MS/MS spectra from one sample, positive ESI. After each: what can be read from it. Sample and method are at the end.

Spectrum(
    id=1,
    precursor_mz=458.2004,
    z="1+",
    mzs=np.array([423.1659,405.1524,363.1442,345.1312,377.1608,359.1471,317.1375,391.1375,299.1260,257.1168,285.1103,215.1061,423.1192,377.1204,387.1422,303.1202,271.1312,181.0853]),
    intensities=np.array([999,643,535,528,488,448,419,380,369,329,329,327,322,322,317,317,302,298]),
    ion=["","C21H25O8+","","C19H21O6+","","C20H23O6+","C18H21O5+","C20H23O8+","C18H19O4+","","","C14H15O2+","","C19H21O8+","C21H23O7+","","","C10H13O3+"]
)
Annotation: Ion formula probably C21H32NO10+. Elutes at 5.4 min.

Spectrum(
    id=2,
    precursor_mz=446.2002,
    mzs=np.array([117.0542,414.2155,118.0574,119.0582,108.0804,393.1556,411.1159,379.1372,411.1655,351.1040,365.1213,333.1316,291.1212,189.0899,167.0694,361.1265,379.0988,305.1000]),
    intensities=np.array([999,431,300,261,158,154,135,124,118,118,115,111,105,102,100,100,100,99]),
    ion=["C5H9O3+","","","","","","","C19H23O8+","","","C18H21O8+","C18H21O6+","","C12H13O2+","C9H11O3+","C19H21O7+","",""]
)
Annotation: Ion formula probably C20H32NO10+. Elutes at 5.2 min.

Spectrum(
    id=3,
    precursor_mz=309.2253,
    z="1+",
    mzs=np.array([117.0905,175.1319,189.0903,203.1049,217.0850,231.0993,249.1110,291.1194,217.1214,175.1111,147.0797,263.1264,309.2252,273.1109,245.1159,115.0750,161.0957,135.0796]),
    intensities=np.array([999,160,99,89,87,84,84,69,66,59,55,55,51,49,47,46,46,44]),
    ion=["C6H13O2+","C9H19O3+","","","","","","","","","C10H11O+","","precursor","","","C6H11O2+","C11H13O+","C9H11O+"]
)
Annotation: [M+H]+ of C15H32O6; a weak lead is PPG (5), CC(O)COC(C)COC(C)COC(C)COC(C)CO or something close to it. Elutes at 5.4 min.

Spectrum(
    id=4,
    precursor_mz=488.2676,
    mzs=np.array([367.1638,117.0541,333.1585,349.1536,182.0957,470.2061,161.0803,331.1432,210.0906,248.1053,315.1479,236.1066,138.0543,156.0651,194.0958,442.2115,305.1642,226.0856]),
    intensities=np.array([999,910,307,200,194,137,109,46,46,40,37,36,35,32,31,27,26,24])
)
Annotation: Fragments with one fitting formula: 161.0803 C7H13O4+, 117.0541 C5H9O3+. Elutes at 5.4 min.

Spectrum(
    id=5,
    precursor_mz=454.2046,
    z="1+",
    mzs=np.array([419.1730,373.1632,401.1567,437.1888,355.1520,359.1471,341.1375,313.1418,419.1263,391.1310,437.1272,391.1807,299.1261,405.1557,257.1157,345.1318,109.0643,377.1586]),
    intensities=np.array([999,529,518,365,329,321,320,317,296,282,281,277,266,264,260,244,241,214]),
    ion=["","C21H25O6+","C22H25O7+","","C21H23O5+","C20H23O6+","C20H21O5+","C19H21O4+","","","","","","","C16H17O3+","C19H21O6+","C7H9O+","C20H25O7+"]
)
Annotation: C22H32NO9+; most likely C22H28O9 as [M+NH4]+. No structure assigned. Likely class: Prenol lipids. Elutes at 5.4 min.

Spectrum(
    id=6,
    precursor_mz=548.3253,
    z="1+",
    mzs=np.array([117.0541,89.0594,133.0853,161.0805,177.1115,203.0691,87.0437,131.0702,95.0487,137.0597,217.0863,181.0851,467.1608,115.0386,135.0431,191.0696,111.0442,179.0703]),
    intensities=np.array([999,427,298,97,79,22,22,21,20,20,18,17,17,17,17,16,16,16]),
    ion=["C5H9O3+","C4H9O2+","C6H13O3+","C7H13O4+","C8H17O4+","","","","","","","","","","","","",""]
)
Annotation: [M+NH4]+ of C23H46O13, probably COC(=O)COCCOCCOCCOCCOCCOCCOCCOCCOCCOCCO. Likely class: Carboxylic acids and derivatives. Elutes at 4.9 min.
Chance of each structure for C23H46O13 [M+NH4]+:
COC(=O)COCCOCCOCCOCCOCCOCCOCCOCCOCCOCCO 72%
O=C(O)CCOCCOCCOCCOCCOCCOCCOCCOCCOCCOCCO 4%
not listed 24%

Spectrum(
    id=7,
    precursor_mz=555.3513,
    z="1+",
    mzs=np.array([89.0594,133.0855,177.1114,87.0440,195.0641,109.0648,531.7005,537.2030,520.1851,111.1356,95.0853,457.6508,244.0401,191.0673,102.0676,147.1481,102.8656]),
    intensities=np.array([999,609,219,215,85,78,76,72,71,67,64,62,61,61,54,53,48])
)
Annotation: Fragments with one fitting formula: 147.1481 C7H19N2O+, 133.0855 C6H13O3+, 109.0648 C7H9O+, 95.0853 C7H11+, 89.0594 C4H9O2+, 87.0440 C4H7O2+. Candidate ion formulas, none certain: C30H51O9+, score 0.30. Elutes at 5.7 min.

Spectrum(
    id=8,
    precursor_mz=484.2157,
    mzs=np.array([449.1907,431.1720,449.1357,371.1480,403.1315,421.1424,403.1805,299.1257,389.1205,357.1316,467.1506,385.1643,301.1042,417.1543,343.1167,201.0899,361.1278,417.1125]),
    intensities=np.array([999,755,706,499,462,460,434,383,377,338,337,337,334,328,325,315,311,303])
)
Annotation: Ion formula probably C23H34NO10+. Elutes at 5.5 min.

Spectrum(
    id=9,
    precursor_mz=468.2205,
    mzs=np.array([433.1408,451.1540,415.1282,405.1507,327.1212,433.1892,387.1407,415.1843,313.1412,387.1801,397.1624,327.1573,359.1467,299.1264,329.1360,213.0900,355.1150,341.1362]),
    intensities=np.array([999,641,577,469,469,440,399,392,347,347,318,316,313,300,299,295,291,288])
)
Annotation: Unassigned. Elutes at 5.2 min.

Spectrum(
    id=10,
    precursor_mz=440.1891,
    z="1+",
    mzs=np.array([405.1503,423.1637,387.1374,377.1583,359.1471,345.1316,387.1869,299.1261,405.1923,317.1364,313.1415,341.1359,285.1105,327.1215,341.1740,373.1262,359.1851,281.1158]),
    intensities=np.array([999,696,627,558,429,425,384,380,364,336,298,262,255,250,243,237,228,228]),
    ion=["","C21H27O9+","","C20H25O7+","C20H23O6+","C19H21O6+","C18H29NO8+•","C18H19O4+","","C18H21O5+","C19H21O4+","C20H21O5+","","C19H19O5+","","C20H21O7+","","C18H17O3+"]
)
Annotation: Ion formula C21H30NO9+; adduct and structure open. Elutes at 5.5 min.

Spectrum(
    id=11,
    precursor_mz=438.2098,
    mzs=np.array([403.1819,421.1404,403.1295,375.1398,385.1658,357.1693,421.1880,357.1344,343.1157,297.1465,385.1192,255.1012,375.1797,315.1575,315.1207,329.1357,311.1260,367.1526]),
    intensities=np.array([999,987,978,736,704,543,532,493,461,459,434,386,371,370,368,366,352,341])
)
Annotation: C22H32NO8+; most likely C22H28O8 as [M+NH4]+. No structure assigned. Elutes at 5.4 min.

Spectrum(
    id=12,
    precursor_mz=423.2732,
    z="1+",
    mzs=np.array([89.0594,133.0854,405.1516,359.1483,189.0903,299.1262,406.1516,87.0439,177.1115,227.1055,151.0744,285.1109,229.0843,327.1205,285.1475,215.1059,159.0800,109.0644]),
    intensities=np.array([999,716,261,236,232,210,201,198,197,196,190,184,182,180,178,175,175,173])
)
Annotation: Fragments with one fitting formula: 133.0854 C6H13O3+, 109.0644 C7H9O+, 89.0594 C4H9O2+, 87.0439 C4H7O2+. Elutes at 5.2 min.

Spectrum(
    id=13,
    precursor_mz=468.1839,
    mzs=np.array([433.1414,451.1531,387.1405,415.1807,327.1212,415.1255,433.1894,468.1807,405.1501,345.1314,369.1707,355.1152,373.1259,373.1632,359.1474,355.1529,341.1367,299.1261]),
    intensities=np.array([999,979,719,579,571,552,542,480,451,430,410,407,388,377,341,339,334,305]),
    ion=["","","","C19H29NO9+•","C19H19O5+","","","precursor","","C19H21O6+","","C20H19O6+","C20H21O7+","C21H25O6+","C20H23O6+","C21H23O5+","C20H21O5+","C18H19O4+"]
)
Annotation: Ion formula probably C22H30NO10+. Elutes at 5.2 min.

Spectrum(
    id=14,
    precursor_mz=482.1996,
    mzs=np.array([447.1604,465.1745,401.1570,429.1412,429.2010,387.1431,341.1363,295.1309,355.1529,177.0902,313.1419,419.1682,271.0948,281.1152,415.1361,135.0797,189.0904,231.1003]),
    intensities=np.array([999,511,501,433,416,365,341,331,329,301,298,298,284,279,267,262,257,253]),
    ion=["","C23H29O10+","C22H25O7+","","","C21H23O7+","C20H21O5+","","C21H23O5+","C11H13O2+","C19H21O4+","C22H27O8+","C16H15O4+","","C22H23O8+","C9H11O+","C12H13O2+","C14H15O3+"]
)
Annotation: C23H32NO10+; most likely C23H28O10 as [M+NH4]+. No structure assigned. A better scan would help confirm this. Elutes at 5.4 min.

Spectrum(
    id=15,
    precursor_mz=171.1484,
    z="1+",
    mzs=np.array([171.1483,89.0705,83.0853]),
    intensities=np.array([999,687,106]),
    ion=["precursor","C3H9N2O+","C6H11+"]
)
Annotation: C9H19N2O+; most likely C9H18N2O as [M+H]+. No structure assigned. Elutes at 5.5 min.
Chance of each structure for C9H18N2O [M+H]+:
2-amino-N-cyclohexylpropanamide, CC(N)C(=O)NC1CCCCC1 8%
2-(methylamino)-N-(1-methylcyclopentyl)acetamide, CNCC(=O)NC1(C)CCCC1 4%
1-Cyclohexyl-3-ethylurea, CCNC(=O)NC1CCCCC1 4%
not listed 84%

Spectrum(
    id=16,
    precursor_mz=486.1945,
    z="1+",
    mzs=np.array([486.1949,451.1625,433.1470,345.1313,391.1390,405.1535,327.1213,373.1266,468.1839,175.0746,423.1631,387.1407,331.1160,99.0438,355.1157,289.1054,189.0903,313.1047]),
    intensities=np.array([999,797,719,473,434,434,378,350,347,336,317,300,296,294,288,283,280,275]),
    ion=["precursor","","C22H25O9+","C19H21O6+","","C21H25O8+","C19H19O5+","C20H21O7+","C22H30NO10+","C11H11O2+","C21H27O9+","","","C5H7O2+","C20H19O6+","C16H17O5+","C12H13O2+",""]
)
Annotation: Ion formula probably C22H32NO11+. Elutes at 4.9 min.

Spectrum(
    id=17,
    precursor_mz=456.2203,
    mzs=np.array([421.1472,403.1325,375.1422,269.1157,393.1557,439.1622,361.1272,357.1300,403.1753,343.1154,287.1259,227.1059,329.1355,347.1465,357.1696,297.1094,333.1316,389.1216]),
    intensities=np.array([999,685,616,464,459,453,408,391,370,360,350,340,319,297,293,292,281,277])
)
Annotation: C22H34NO9+; most likely C22H30O9 as [M+NH4]+. No structure assigned. Elutes at 4.8 min.

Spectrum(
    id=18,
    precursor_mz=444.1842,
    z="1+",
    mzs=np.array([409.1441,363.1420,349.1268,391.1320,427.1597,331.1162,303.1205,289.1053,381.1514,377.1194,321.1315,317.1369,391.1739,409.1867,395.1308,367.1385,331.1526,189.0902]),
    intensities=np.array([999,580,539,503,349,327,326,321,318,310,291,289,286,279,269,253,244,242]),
    ion=["","C19H23O7+","C18H21O7+","","","C18H19O6+","C17H19O5+","","","","C17H21O6+","C18H21O5+","","","C19H23O9+","","C19H23O5+","C12H13O2+"]
)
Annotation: C20H30NO10+; most likely C20H26O10 as [M+NH4]+. No structure assigned. Elutes at 5.4 min.

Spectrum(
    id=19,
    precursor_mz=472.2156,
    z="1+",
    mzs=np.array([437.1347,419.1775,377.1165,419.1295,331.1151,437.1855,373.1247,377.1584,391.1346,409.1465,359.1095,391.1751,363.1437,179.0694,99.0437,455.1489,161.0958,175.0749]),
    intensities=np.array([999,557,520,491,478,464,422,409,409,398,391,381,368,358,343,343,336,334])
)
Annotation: Ion formula probably C22H34NO10+. Elutes at 5.1 min.

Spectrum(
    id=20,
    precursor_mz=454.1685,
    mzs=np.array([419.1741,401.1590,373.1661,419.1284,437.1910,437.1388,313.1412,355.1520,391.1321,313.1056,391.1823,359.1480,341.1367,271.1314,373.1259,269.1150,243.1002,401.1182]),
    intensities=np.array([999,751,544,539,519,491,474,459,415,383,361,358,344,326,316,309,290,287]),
    ion=["","","","","","","C19H21O4+","","","C18H17O5+","","C20H23O6+","C20H21O5+","C17H19O3+","C20H21O7+","","C15H15O3+",""]
)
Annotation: Ion formula probably C21H28NO10+. Elutes at 5.1 min.

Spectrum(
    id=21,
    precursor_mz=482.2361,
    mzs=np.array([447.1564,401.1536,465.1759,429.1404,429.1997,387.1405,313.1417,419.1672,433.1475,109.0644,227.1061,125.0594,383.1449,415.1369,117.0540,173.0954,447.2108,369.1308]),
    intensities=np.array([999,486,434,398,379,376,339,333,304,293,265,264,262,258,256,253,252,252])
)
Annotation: Ion formula C24H36NO9+; adduct and structure open. A better scan would help confirm this. Elutes at 5.9 min.

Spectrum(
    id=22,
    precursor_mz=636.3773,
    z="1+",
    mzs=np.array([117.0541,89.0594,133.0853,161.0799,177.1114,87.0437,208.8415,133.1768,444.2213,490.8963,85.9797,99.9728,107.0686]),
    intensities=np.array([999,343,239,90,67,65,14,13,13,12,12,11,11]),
    ion=["C5H9O3+","C4H9O2+","C6H13O3+","C7H13O4+","C8H17O4+","C4H7O2+","","","","","","",""]
)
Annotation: [M+NH4]+ of C27H54O15, probably COC(=O)COCCOCCOCCOCCOCCOCCOCCOCCOCCOCCOCCOCCO. Likely class: Carboxylic acids and derivatives. Elutes at 5.2 min.
Chance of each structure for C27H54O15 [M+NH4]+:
COC(=O)COCCOCCOCCOCCOCCOCCOCCOCCOCCOCCOCCOCCO 74%
O=C(O)CCOCCOCCOCCOCCOCCOCCOCCOCCOCCOCCOCCOCCO 6%
not listed 20%

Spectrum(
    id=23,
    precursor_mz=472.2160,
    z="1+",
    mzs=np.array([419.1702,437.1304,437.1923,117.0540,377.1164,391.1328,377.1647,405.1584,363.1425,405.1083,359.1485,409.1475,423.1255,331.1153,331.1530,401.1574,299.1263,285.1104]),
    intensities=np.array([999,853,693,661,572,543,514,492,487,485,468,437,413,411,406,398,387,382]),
    ion=["","","","C5H9O3+","","","","","C19H23O7+","","C20H23O6+","C20H25O9+","","","C19H23O5+","C22H25O7+","",""]
)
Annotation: Ion formula probably C22H34NO10+. Elutes at 5.6 min.

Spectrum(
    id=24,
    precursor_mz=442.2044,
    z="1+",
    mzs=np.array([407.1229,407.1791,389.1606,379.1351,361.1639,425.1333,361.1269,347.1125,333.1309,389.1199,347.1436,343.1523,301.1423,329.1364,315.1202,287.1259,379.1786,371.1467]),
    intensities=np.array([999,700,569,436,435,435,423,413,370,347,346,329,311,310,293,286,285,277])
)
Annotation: C21H32NO9+; most likely C21H28O9 as [M+NH4]+. No structure assigned. Elutes at 5.2 min.

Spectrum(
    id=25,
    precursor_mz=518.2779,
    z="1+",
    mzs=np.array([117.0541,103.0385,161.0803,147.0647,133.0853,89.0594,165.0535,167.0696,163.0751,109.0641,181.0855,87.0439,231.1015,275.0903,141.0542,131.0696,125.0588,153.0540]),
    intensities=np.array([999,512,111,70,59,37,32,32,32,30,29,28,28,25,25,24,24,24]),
    ion=["C5H9O3+","C4H7O3+","C7H13O4+","C6H11O4+","C6H13O3+","","","","","","","","","","","","",""]
)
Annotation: Tentatively COC(=O)COCCOCCOCCOCCOCCOCCOCCOCCOCC(=O)O (C21H40O13, [M+NH4]+). Likely class: Carboxylic acids and derivatives. Elutes at 4.9 min.
Chance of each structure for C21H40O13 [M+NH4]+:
COC(=O)COCCOCCOCCOCCOCCOCCOCCOCCOCC(=O)O 63%
not listed 37%

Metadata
Source given for the study: environmental samples
Acquired on: Q Exactive
Preparation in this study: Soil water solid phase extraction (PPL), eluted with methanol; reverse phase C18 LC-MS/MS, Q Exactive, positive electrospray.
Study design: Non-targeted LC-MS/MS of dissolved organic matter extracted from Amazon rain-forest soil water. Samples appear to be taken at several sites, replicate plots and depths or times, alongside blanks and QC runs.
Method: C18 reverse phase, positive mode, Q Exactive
Material: soil dissolved organic matter
Setting: Amazon rain-forest soil
Extract: solid phase extraction (PPL), methanol
Dataset: Soil DOM
